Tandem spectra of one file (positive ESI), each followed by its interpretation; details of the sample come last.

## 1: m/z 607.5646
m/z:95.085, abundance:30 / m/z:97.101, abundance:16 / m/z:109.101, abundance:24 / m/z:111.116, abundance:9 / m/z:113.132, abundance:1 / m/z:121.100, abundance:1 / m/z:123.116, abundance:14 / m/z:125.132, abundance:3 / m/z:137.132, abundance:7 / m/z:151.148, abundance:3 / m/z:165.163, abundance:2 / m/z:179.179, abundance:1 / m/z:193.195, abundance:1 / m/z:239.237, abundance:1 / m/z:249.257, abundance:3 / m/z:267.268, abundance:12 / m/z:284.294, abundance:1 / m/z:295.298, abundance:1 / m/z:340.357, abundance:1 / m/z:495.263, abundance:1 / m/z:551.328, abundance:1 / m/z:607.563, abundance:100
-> Composition C39H75O4+; not identified further. RT 25.4 min.
Annotated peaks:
95.085 = C7H11+
97.101 = C7H13+
109.101 = C8H13+
111.116 = C8H15+
123.116 = C9H15+
125.132 = C9H17+
137.132 = C10H17+
151.148 = C11H19+
165.163 = C12H21+
179.179 = C13H23+
239.237 = C16H31O+
249.257 = C18H33+
267.268 = C18H35O+
607.563 = precursor

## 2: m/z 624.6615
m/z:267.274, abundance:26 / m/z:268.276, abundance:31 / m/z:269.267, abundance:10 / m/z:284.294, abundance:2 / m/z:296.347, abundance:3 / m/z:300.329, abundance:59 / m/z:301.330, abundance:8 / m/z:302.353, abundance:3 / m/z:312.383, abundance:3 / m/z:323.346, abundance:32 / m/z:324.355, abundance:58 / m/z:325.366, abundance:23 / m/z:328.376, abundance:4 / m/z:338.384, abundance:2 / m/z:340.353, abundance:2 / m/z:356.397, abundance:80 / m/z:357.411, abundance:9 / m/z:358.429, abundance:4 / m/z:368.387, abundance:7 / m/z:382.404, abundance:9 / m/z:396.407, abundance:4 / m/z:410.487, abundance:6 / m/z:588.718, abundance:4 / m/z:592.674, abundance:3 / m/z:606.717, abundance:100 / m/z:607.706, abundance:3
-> Best ion formula, uncertain: C41H86NO2+. This scan alone may not settle the call. Much of the strong signal is not assigned to this ion. RT 25.3 min.

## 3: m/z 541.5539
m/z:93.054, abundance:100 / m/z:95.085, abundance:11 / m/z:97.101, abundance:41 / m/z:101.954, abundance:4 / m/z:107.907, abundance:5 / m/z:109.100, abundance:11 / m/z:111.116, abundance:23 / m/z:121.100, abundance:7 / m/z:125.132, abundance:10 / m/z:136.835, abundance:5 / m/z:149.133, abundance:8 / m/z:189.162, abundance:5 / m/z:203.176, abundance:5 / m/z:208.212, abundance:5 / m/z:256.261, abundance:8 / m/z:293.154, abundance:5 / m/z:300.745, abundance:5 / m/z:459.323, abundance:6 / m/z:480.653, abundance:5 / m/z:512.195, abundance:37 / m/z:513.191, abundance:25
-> By mass alone: 125.132 C9H17+, 111.116 C8H15+, 109.100 C8H13+, 97.101 C7H13+, 95.085 C7H11+, 93.054 C3H9O3+. RT 25.3 min.

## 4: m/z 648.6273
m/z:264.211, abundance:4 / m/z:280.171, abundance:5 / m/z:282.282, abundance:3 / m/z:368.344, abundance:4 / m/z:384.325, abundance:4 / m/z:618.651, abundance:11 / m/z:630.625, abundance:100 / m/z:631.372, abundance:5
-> Best ion formula, uncertain: C42H82NO3+. RT 25.3 min.

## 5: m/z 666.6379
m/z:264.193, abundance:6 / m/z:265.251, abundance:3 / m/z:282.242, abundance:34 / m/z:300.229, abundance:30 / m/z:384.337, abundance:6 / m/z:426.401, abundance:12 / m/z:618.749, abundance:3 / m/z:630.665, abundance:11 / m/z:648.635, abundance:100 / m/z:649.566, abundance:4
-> Best ion formula, uncertain: C42H84NO4+. RT 25.2 min.

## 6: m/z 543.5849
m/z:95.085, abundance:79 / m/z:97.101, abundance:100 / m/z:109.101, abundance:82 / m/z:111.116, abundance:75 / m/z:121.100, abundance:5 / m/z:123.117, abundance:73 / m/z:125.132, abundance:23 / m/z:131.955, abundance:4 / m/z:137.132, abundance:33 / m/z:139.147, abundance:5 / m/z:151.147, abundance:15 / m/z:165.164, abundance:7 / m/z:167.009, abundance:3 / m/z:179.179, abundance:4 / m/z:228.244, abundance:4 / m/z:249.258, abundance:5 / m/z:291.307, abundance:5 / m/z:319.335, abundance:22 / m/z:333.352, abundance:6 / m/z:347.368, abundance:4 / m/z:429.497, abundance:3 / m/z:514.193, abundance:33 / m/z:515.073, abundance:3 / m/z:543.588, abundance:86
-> Best ion formula, uncertain: C39H75+. RT 25.3 min.
Annotated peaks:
95.085 = C7H11+
97.101 = C7H13+
109.101 = C8H13+
111.116 = C8H15+
123.117 = C9H15+
125.132 = C9H17+
137.132 = C10H17+
139.147 = C10H19+
151.147 = C11H19+
165.164 = C12H21+
179.179 = C13H23+
249.258 = C18H33+
319.335 = C23H43+
333.352 = C24H45+
543.588 = precursor

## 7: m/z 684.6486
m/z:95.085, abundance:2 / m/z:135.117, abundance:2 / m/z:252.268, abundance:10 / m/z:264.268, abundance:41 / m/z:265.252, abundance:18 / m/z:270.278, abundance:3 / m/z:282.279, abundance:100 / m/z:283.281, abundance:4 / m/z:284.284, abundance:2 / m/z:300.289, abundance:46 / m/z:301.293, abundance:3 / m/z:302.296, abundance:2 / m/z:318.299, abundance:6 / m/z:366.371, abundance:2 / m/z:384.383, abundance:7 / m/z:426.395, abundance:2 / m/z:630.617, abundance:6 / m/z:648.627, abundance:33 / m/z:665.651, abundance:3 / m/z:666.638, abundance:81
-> A weak lead: Cer 42:0;O4, C42H85NO5, [M+H]+. RT 25.3 min.
Annotated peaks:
252.268 = C17H34N+
264.268 = C18H34N+
265.252 = C18H33O+
282.279 = C18H36NO+
300.289 = C18H38NO2+
318.299 = C18H40NO3+
384.383 = C24H50NO2+
630.617 = C42H80NO2+ loss of 3 H2O
648.627 = C42H82NO3+ loss of 2 H2O
666.638 = C42H84NO4+ loss of H2O

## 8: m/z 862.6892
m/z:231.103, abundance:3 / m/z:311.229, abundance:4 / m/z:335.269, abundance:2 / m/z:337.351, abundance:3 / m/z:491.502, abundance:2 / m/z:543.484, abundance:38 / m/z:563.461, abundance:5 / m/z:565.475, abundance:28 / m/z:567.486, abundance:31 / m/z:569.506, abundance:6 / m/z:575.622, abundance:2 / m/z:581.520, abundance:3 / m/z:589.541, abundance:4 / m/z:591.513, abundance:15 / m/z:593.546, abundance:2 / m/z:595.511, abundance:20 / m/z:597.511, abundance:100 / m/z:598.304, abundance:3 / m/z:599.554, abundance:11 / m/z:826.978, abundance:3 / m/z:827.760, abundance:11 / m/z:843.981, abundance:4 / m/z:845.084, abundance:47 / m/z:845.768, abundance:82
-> Best ion formula, uncertain: C55H92NO6+. RT 25.4 min.
Annotated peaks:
569.506 = C42H65+
591.513 = C41H67O2+
595.511 = C43H65N+•
597.511 = C39H67NO3+•
599.554 = C44H71+

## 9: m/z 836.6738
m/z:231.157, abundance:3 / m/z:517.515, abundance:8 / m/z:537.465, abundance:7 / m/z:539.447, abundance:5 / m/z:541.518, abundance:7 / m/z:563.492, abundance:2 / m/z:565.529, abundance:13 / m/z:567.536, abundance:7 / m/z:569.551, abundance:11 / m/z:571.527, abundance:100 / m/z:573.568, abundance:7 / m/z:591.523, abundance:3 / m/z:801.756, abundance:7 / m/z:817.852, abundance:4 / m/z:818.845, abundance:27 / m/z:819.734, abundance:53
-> Best ion formula, uncertain: C53H90NO6+. RT 25.4 min.
Annotated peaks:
537.465 = C37H61O2+
541.518 = C34H69O4+
569.551 = C36H73O4+
571.527 = C35H71O5+

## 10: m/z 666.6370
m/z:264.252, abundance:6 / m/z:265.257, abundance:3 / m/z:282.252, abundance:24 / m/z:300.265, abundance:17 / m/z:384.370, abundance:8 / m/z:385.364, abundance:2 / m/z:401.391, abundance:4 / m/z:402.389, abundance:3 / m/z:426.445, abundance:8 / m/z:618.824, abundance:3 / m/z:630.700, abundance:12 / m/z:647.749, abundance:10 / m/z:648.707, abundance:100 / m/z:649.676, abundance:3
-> Best ion formula, uncertain: C42H84NO4+. This scan alone may not settle the call. Much of the strong signal is not assigned to this ion. RT 25.4 min.

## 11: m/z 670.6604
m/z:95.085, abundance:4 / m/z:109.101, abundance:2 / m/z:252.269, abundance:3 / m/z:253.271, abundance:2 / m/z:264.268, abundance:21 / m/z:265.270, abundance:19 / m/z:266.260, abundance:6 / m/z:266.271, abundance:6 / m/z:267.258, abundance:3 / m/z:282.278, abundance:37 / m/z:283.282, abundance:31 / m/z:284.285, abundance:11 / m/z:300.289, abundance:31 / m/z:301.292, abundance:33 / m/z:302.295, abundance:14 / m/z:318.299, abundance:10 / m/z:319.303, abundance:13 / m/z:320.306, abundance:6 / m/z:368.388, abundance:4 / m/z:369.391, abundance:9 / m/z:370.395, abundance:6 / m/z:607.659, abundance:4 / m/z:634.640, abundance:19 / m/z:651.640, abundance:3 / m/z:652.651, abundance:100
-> Best ion formula, uncertain: C42H86NO4+. What was isolated is the M+2 isotope of that ion. RT 25.3 min.

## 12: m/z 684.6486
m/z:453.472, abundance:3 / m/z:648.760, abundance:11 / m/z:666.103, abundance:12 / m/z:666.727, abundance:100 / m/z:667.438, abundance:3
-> Best ion formula, uncertain: C42H86NO5+. Another ion of the same compound would help confirm this. Much of the strong signal is not assigned to this ion. RT 25.3 min.

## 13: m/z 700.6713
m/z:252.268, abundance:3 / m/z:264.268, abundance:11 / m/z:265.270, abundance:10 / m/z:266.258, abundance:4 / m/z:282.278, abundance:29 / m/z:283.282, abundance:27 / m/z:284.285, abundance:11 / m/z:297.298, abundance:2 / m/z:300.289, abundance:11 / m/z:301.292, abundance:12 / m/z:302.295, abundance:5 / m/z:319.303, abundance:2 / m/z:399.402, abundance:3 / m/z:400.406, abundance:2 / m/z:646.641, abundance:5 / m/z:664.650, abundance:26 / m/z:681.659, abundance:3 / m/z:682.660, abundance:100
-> Best ion formula, uncertain: C43H88NO5+. What was isolated is the M+2 isotope of that ion. RT 25.4 min.

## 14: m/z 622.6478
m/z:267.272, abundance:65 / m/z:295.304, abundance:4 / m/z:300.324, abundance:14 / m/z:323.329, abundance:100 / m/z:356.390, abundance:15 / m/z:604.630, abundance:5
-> Best ion formula, uncertain: C41H84NO2+. This scan alone may not settle the call. RT 25.3 min.
Annotated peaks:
300.324 = C19H42NO+
323.329 = C22H43O+

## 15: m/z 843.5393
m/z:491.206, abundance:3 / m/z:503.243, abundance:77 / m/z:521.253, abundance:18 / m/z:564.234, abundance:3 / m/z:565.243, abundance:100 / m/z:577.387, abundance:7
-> Best ion formula, uncertain: C53H71N4O5+. RT 25.4 min.
Annotated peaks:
503.243 = C32H31N4O2+
521.253 = C32H33N4O3+
565.243 = C33H33N4O5+

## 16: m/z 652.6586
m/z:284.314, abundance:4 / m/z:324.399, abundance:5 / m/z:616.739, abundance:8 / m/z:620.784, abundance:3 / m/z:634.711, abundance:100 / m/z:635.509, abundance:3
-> Best ion formula, uncertain: C42H86NO3+. Much of the strong signal is not assigned to this ion. RT 25.5 min.

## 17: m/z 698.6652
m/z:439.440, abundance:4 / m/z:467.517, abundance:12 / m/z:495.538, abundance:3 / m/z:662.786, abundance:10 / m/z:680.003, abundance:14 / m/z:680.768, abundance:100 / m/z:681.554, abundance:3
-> Likely inorganic or metal-containing ion. RT 25.5 min.

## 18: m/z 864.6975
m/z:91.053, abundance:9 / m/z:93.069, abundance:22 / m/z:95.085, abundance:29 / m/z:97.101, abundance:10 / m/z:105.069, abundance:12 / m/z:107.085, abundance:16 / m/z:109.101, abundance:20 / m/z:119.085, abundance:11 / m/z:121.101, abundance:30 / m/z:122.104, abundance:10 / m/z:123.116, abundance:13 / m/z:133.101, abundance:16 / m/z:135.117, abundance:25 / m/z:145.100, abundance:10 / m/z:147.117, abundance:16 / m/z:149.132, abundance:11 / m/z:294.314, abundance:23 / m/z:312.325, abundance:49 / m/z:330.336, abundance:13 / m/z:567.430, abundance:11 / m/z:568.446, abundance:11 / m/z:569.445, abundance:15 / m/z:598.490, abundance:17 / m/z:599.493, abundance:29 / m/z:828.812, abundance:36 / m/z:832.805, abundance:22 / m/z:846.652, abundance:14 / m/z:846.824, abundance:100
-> Best ion formula, uncertain: C55H92NO6+. What was isolated is the M+2 isotope of that ion. RT 25.5 min.

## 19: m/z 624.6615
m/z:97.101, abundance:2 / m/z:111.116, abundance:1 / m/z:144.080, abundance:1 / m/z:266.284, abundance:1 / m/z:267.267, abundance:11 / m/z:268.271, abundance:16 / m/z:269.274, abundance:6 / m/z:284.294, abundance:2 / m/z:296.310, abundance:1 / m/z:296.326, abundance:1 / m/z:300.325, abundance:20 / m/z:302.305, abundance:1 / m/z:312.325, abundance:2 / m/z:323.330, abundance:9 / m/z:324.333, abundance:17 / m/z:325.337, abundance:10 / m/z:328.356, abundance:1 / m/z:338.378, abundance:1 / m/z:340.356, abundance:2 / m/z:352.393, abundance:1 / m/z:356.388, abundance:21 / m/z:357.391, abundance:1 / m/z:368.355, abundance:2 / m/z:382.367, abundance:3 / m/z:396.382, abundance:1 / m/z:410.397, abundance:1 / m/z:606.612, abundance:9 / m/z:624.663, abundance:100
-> Best ion formula, uncertain: C41H86NO2+. This scan alone may not settle the call. RT 25.3 min.
Annotated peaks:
97.101 = C7H13+
111.116 = C8H15+
266.284 = C18H36N+
267.267 = C18H35O+
284.294 = C18H38NO+
300.325 = C19H42NO+
302.305 = C18H40NO2+
312.325 = C20H42NO+
323.330 = C22H43O+
328.356 = C21H46NO+
340.356 = C22H46NO+
352.393 = C24H50N+
356.388 = C23H50NO+
624.663 = precursor

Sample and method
Source given for the study: soil microbial community
Acquired on: LTQ Orbitrap Velos Pro
Material: arid grassland soil
Treatment: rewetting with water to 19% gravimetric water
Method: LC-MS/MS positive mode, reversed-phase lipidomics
Time: 30 min after wet-up
Dataset: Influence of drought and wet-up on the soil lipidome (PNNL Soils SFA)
Tags: soil lipidomics, drought, wet-up
